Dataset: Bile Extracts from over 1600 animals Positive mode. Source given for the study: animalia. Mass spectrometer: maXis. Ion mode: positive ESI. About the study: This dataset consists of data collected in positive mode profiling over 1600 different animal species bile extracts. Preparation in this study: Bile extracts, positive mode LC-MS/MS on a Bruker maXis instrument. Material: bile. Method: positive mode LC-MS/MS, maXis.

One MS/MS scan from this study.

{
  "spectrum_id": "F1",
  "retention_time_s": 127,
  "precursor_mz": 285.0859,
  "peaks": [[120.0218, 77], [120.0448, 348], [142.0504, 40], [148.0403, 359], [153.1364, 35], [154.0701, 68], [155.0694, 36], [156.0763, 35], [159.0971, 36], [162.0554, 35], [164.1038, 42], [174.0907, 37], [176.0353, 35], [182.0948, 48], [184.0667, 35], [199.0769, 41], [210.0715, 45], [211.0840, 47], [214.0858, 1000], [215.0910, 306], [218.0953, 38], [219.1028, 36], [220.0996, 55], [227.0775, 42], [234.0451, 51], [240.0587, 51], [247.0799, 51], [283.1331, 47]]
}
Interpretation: Ion C15H13N2O4+, likely [M+H]+ of C15H12N2O4; structure open. Class: Azolidines. (p = 0.87).
Ranked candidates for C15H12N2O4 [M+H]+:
30% 5,5-Bis(4-hydroxyphenyl)hydantoin, O=C1NC(=O)C(c2ccc(O)cc2)(c2ccc(O)cc2)N1
17% Phenytoin catechol, O=C1NC(=O)C(c2ccccc2)(c2ccc(O)c(O)c2)N1
12% O=C1NC(=O)C(c2ccc(O)cc2)(c2ccccc2O)N1
4% 5,5-bis(3-hydroxyphenyl)imidazolidine-2,4-dione, O=C1NC(=O)C(c2cccc(O)c2)(c2cccc(O)c2)N1
37% other
Fragment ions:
120.0448 = C7H6NO+ loss of C8H7NO3
148.0403 = C8H6NO2+ loss of C7H7NO2
182.0948 = C13H12N+ loss of C2HNO4
199.0769 = C13H11O2+ loss of C2H2N2O2
214.0858 = C13H12NO2+ loss of C2HNO2
